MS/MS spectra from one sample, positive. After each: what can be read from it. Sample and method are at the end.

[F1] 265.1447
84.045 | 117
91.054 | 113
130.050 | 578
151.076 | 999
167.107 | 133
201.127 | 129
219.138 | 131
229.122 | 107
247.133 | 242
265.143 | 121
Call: Tentatively Gamma-CEHC, Cc1c(O)cc2c(c1C)OC(C)(CCC(=O)O)CC2 or a related isomer (C15H20O4, [M+H]+). Eluted at 2.9 min.
Possible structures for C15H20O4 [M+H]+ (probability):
- 30% Gamma-CEHC, Cc1c(O)cc2c(c1C)OC(C)(CCC(=O)O)CC2
- 9% Cc1cc(O)c(C)c2c1OC(C)(CCC(=O)O)CC2
- 61% not listed
Peak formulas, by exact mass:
- 91.054 C7H7+ loss of C8H14O4
- 151.076 C9H11O2+ loss of C6H10O2
- 167.107 C10H15O2+ loss of C5H6O2
- 201.127 C14H17O+ loss of CH2O2 + H2O
- 219.138 C14H19O2+ loss of CH2O2
- 229.122 C15H17O2+ loss of 2 H2O
- 247.133 C15H19O3+ loss of H2O
- 265.143 C15H21O4+ precursor

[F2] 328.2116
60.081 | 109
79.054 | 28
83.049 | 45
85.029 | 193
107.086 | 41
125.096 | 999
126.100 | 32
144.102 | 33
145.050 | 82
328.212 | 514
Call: Ion formula probably C17H30NO5+. Eluted at 2.9 min.
Peak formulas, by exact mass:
- 60.081 C3H10N+
- 83.049 C5H7O+
- 85.029 C4H5O2+
- 107.086 C8H11+
- 125.096 C8H13O+
- 145.050 C6H9O4+ loss of C11H21NO
- 328.212 C17H30NO5+ precursor

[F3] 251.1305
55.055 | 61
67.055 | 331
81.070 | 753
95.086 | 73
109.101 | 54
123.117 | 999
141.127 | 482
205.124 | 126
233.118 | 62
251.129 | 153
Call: Ion formula probably C14H19O4+. Eluted at 3.0 min.
Peak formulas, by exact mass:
- 55.055 C4H7+ loss of C10H12O4
- 67.055 C5H7+ loss of C9H12O4
- 81.070 C6H9+ loss of C8H10O4
- 95.086 C7H11+ loss of C7H8O4
- 109.101 C8H13+ loss of C6H6O4
- 123.117 C9H15+ loss of C5H4O4
- 233.118 C14H17O3+ loss of H2O
- 251.129 C14H19O4+ precursor

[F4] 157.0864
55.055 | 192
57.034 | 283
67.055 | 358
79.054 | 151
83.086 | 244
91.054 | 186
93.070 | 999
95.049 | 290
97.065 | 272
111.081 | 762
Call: Ion formula probably C8H13O3+. A better scan would help confirm this. Eluted at 3.0 min.
Peak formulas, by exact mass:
- 55.055 C4H7+ loss of C4H6O3
- 57.034 C3H5O+ loss of C5H8O2
- 67.055 C5H7+ loss of C3H6O3
- 79.054 C6H7+ loss of C2H6O3
- 83.086 C6H11+ loss of C2H2O3
- 91.054 C7H7+ loss of CH6O3
- 93.070 C7H9+ loss of CH2O2 + H2O
- 95.049 C6H7O+ loss of C2H6O2
- 97.065 C6H9O+ loss of C2H4O2
- 111.081 C7H11O+ loss of CH2O2

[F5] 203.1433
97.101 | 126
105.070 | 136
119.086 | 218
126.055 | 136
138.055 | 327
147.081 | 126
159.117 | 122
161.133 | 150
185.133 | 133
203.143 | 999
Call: Composition C14H19O+; not identified further. Eluted at 3.0 min.
Peak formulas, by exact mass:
- 97.101 C7H13+ loss of C7H6O
- 105.070 C8H9+ loss of C6H10O
- 119.086 C9H11+ loss of C5H8O
- 147.081 C10H11O+ loss of C4H8
- 159.117 C12H15+ loss of C2H4O
- 161.133 C12H17+ loss of C2H2O
- 185.133 C14H17+ loss of H2O
- 203.143 C14H19O+ precursor

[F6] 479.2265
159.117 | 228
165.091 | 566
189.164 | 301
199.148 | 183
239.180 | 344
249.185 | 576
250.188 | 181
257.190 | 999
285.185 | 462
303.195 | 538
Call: Ion formula probably C25H35O9+. Eluted at 3.0 min.
Peak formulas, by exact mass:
- 159.117 C12H15+
- 165.091 C10H13O2+
- 189.164 C14H21+
- 199.148 C15H19+
- 239.180 C18H23+
- 249.185 C16H25O2+
- 257.190 C18H25O+
- 285.185 C19H25O2+ loss of C6H10O7
- 303.195 C19H27O3+ loss of C6H8O6

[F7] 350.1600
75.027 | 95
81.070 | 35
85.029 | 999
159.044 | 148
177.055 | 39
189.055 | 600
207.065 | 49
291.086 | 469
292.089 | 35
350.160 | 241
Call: Ion formula probably C18H24NO6+. Eluted at 2.9 min.
Peak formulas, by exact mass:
- 85.029 C4H5O2+
- 159.044 C10H7O2+ loss of C8H17NO4
- 189.055 C11H9O3+ loss of C7H15NO3
- 207.065 C11H11O4+ loss of C7H13NO2
- 291.086 C15H15O6+ loss of C3H9N
- 350.160 C18H24NO6+ precursor

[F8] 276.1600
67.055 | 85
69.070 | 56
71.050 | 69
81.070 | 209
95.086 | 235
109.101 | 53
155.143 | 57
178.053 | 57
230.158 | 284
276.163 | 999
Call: By mass alone: 109.101 C8H13+, 95.086 C7H11+, 81.070 C6H9+, 71.050 C4H7O+, 69.070 C5H9+, 67.055 C5H7+. No formula scored well. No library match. Eluted at 2.9 min.

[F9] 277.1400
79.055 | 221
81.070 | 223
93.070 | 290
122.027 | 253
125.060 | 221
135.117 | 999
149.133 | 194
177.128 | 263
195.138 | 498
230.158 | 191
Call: By mass alone: 149.133 C11H17+, 135.117 C10H15+, 93.070 C7H9+, 81.070 C6H9+, 79.055 C6H7+. No formula scored well. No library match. Eluted at 2.9 min.

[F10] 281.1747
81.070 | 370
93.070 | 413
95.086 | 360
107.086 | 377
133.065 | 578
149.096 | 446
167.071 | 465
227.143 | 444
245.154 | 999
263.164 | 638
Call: Tentatively CC1CCCC=CC2CC(O)CC2C(O)C=CC(=O)O1 (C16H24O4, [M+H]+). Eluted at 2.9 min.
Possible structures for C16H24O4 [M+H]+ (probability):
- 55% CC1CCCC=CC2CC(O)CC2C(O)C=CC(=O)O1
- 45% not listed
Peak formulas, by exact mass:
- 81.070 C6H9+
- 93.070 C7H9+ loss of C9H16O4
- 95.086 C7H11+ loss of C9H14O4
- 107.086 C8H11+ loss of C8H14O4
- 133.065 C9H9O+ loss of C7H16O3
- 149.096 C10H13O+ loss of C6H12O3
- 167.071 C9H11O3+ loss of C7H14O
- 227.143 C16H19O+ loss of 3 H2O
- 245.154 C16H21O2+ loss of 2 H2O
- 263.164 C16H23O3+ loss of H2O

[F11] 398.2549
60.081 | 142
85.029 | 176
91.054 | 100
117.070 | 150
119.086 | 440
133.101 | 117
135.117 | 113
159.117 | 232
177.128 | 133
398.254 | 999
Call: Ion C21H36NO6+, likely [M+H]+ of C21H35NO6; structure open. Eluted at 2.9 min.
Peak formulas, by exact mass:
- 60.081 C3H10N+
- 85.029 C4H5O2+
- 91.054 C7H7+
- 117.070 C9H9+
- 119.086 C9H11+
- 133.101 C10H13+
- 135.117 C10H15+
- 159.117 C12H15+
- 177.128 C12H17O+
- 398.254 C21H36NO6+ precursor

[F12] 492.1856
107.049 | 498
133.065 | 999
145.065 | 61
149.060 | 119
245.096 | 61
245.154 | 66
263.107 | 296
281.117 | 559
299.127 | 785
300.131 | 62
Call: Tentatively Enterolactone 3''-glucuronide, O=C1OCC(Cc2cccc(OC3OC(C(=O)O)C(O)C(O)C3O)c2)C1Cc1cccc(O)c1 or a related isomer (C24H26O10, [M+NH4]+). Likely class: Lignan glycosides. Eluted at 3.0 min.
Possible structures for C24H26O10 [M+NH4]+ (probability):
- 26% Enterolactone 3''-glucuronide, O=C1OCC(Cc2cccc(OC3OC(C(=O)O)C(O)C(O)C3O)c2)C1Cc1cccc(O)c1
- 24% Enterolactone 3'-glucuronide, O=C1OCC(Cc2cccc(O)c2)C1Cc1cccc(OC2OC(C(=O)O)C(O)C(O)C2O)c1
- 50% not listed
Peak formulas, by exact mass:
- 107.049 C7H7O+
- 133.065 C9H9O+
- 145.065 C10H9O+
- 149.060 C9H9O2+
- 245.096 C18H13O+
- 245.154 C16H21O2+
- 263.107 C18H15O2+
- 281.117 C18H17O3+
- 299.127 C18H19O4+ loss of C6H11NO6

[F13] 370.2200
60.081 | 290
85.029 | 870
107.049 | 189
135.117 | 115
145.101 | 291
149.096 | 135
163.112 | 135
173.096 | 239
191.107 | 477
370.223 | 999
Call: A weak lead: CAR 12:3;O2, C19H31NO6, [M+H]+. Eluted at 2.9 min.
Peak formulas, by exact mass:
- 60.081 C3H10N+
- 85.029 C4H5O2+
- 107.049 C7H7O+
- 135.117 C10H15+
- 145.101 C11H13+
- 149.096 C10H13O+
- 163.112 C11H15O+
- 173.096 C12H13O+ loss of C7H19NO5
- 191.107 C12H15O2+ loss of C7H17NO4
- 370.223 C19H32NO6+ precursor

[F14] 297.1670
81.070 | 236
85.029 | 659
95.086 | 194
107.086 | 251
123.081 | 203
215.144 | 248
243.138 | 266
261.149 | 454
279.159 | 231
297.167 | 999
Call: Ion C14H26NaO5+, likely [M+Na]+ of C14H26O5; structure open. Another ion of the same compound would help confirm this. Eluted at 2.9 min.
Peak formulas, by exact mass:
- 81.070 C6H9+
- 85.029 C4H5O2+
- 95.086 C7H11+
- 107.086 C8H11+ loss of C6H15NaO5
- 123.081 C8H11O+ loss of C6H15NaO4
- 297.167 C14H26NaO5+ precursor

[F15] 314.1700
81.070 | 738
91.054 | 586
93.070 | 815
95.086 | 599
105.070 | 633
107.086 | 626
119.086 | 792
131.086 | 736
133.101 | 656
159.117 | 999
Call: By mass alone: 159.117 C12H15+, 133.101 C10H13+, 131.086 C10H11+, 119.086 C9H11+, 107.086 C8H11+, 105.070 C8H9+, 95.086 C7H11+, 93.070 C7H9+, 91.054 C7H7+, 81.070 C6H9+. Possible markers: 91.054 (benzyl or tropylium). No formula scored well. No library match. Eluted at 3.0 min.

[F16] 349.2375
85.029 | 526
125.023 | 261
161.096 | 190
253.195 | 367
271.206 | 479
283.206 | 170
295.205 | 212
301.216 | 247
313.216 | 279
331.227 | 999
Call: [M+H]+ of C21H32O4; probably Alfadolone, CC12CC(=O)C3C(CCC4CC(O)CCC43C)C1CCC2C(=O)CO or a near isomer. Eluted at 3.0 min.
Possible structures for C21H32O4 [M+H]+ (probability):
- 44% Alfadolone, CC12CC(=O)C3C(CCC4CC(O)CCC43C)C1CCC2C(=O)CO
- 21% CC(=O)C1(O)CCC2C3CCC4CC(O)CCC4(C)C3C(=O)CC21C
- 4% CC(=O)C1CCC2C3CCC4CC(O)C(O)CC4(C)C3C(=O)CC12C
- 31% not listed
Peak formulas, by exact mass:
- 85.029 C4H5O2+
- 125.023 C6H5O3+
- 161.096 C11H13O+ loss of C10H20O3
- 253.195 C19H25+ loss of C2H8O4
- 271.206 C19H27O+ loss of C2H6O3
- 283.206 C20H27O+ loss of CH6O3
- 295.205 C21H27O+ loss of 3 H2O
- 301.216 C20H29O2+ loss of CH4O2
- 313.216 C21H29O2+ loss of 2 H2O
- 331.227 C21H31O3+ loss of H2O

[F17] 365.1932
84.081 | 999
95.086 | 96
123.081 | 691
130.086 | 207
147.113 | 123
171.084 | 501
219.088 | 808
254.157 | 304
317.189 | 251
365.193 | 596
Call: Neutral losses: CH4S to 317.189. Formula candidates: C16H33N2O3S2+ (score 0.78, explains 92%); C16H25N6O4+ (score 0.09, explains 84%). Top candidate: [M+H]+ of C16H32N2O3S2. If C16H33N2O3S2+: fragments: 317.189 C15H29N2O3S+, 254.157 C14H24NOS+, 219.088 C10H19OS2+, 171.084 C9H15OS+, 147.113 C6H15N2O2+, 130.086 C6H12NO2+, 123.081 C8H11O+, 95.086 C7H11+, 84.081 C5H10N+. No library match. Eluted at 3.0 min.

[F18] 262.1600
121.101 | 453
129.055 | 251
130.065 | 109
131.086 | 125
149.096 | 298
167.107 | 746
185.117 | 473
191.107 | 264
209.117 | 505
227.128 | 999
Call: By mass alone: 131.086 C10H11+, 130.065 C9H8N+. No formula scored well. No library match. Eluted at 2.9 min.

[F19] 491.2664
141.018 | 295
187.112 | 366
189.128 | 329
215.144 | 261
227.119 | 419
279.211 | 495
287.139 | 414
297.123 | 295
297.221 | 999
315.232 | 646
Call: Ion formula probably C27H39O8+. Eluted at 2.9 min.
Peak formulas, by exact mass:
- 141.018 C6H5O4+
- 187.112 C13H15O+
- 189.128 C13H17O+
- 215.144 C15H19O+
- 279.211 C21H27+
- 297.221 C21H29O+ loss of C6H10O7
- 315.232 C21H31O2+ loss of C6H8O6

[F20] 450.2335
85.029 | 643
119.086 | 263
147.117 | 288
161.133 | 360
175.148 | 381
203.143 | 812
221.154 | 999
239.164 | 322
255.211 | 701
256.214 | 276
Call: Ion formula probably C20H36NO10+. Another ion of the same compound would help confirm this. Eluted at 2.9 min.
Peak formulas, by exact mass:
- 85.029 C4H5O2+
- 119.086 C9H11+
- 147.117 C11H15+
- 161.133 C12H17+
- 175.148 C13H19+
- 203.143 C14H19O+
- 221.154 C14H21O2+
- 239.164 C14H23O3+
- 255.211 C19H27+ loss of CH9NO10

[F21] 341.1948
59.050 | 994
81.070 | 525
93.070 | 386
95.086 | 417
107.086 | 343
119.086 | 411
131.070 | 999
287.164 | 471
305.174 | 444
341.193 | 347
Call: Composition C18H29O6+; not identified further. A better scan would help confirm this. Eluted at 2.9 min.
Peak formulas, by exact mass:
- 59.050 C3H7O+
- 81.070 C6H9+
- 93.070 C7H9+
- 95.086 C7H11+
- 107.086 C8H11+
- 119.086 C9H11+
- 131.070 C6H11O3+
- 287.164 C18H23O3+ loss of 3 H2O
- 305.174 C18H25O4+ loss of 2 H2O
- 341.193 C18H29O6+ precursor

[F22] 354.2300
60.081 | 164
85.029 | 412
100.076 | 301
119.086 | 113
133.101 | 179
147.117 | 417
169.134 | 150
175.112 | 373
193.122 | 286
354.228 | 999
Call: Ion C19H32NO5+, likely [M+H]+ of C19H31NO5; structure open. Eluted at 3.0 min.
Possible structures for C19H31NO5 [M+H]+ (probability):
- 16% CCC=CCC1C(=O)CCC1CC(=O)OC(CC(=O)[O-])C[N+](C)(C)C (in silico)
- 84% not listed
Peak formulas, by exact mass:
- 60.081 C3H10N+
- 85.029 C4H5O2+
- 100.076 C5H10NO+
- 119.086 C9H11+
- 133.101 C10H13+
- 147.117 C11H15+
- 175.112 C12H15O+ loss of C7H17NO4
- 193.122 C12H17O2+ loss of C7H15NO3
- 354.228 C19H32NO5+ precursor

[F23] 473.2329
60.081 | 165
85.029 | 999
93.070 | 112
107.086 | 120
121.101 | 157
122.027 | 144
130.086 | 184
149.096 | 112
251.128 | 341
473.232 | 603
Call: Ion formula probably C22H37N2O7S+. Eluted at 3.0 min.
Possible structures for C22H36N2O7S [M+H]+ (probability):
- 13% CCC=CCC=CC(CC(=O)OC(CC(=O)[O-])C[N+](C)(C)C)SCC(NC(C)=O)C(=O)O (in silico)
- 87% not listed
Peak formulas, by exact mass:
- 60.081 C3H10N+
- 85.029 C4H5O2+
- 93.070 C7H9+
- 107.086 C8H11+
- 121.101 C9H13+
- 122.027 C3H8NO2S+
- 130.086 C6H12NO2+
- 149.096 C10H13O+
- 251.128 C14H19O4+
- 473.232 C22H37N2O7S+ precursor

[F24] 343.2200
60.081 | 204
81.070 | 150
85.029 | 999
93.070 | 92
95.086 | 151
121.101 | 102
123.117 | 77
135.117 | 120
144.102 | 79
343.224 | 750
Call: Ion C17H31N2O5+, likely [M+H]+ of C17H30N2O5; structure open. Eluted at 2.8 min.
Peak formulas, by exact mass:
- 60.081 C3H10N+
- 81.070 C6H9+
- 85.029 C4H5O2+
- 93.070 C7H9+
- 95.086 C7H11+
- 121.101 C9H13+
- 123.117 C9H15+
- 135.117 C10H15+
- 144.102 C7H14NO2+ loss of C10H17NO3
- 343.224 C17H31N2O5+ precursor

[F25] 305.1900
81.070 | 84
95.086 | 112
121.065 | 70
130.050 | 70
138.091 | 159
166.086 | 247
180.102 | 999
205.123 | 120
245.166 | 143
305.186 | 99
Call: By mass alone: 130.050 C5H8NO3+, 95.086 C7H11+, 81.070 C6H9+. No formula scored well. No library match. Eluted at 2.8 min.

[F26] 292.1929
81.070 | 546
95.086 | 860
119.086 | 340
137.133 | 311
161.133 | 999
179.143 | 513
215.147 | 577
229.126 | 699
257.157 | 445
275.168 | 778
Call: Neutral losses: NH3 to 275.168, H2O + NH3 to 257.157. By mass alone: 161.133 C12H17+, 81.070 C6H9+. Formula candidates: C14H30NO3S+ (score 0.39, explains 100%). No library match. Eluted at 2.9 min.

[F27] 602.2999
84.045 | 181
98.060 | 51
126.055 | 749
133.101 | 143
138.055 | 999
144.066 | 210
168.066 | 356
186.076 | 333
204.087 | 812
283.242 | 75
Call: Ion formula probably C29H48NO10S+. Eluted at 3.0 min.
Peak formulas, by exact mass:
- 84.045 C4H6NO+
- 98.060 C5H8NO+
- 126.055 C6H8NO2+
- 133.101 C10H13+
- 138.055 C7H8NO2+
- 144.066 C6H10NO3+
- 168.066 C8H10NO3+
- 186.076 C8H12NO4+
- 204.087 C8H14NO5+
- 283.242 C21H31+

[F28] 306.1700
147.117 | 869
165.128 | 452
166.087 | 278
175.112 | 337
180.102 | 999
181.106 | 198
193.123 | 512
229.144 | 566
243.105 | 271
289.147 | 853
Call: Ion formula probably C17H24NO4+. A better scan would help confirm this. Eluted at 2.9 min.
Peak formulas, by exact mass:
- 147.117 C11H15+ loss of C6H9NO4
- 165.128 C11H17O+ loss of C6H7NO3
- 166.087 C9H12NO2+ loss of C8H12O2
- 175.112 C12H15O+ loss of C5H9NO3
- 180.102 C10H14NO2+ loss of C7H10O2
- 193.123 C12H17O2+ loss of C5H7NO2
- 229.144 C12H21O4+ loss of C5H3N

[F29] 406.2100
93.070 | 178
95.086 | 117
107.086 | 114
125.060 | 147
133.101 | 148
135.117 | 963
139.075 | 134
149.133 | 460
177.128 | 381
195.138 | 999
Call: By mass alone: 149.133 C11H17+, 135.117 C10H15+, 133.101 C10H13+, 107.086 C8H11+, 95.086 C7H11+, 93.070 C7H9+. No formula scored well. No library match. Eluted at 2.8 min.

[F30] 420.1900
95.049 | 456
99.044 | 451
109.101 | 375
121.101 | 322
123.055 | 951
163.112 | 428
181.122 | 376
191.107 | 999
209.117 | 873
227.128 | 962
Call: By mass alone: 121.101 C9H13+, 109.101 C8H13+. No formula scored well. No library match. Eluted at 2.9 min.

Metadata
Source: Homo sapiens
Acquired on: Q Exactive
Material: urine
Method: C18 positive ESI, Q Exactive
Extract: methanol
Clinical group: healthy
Dataset: Amerindians UrbanizationGradient
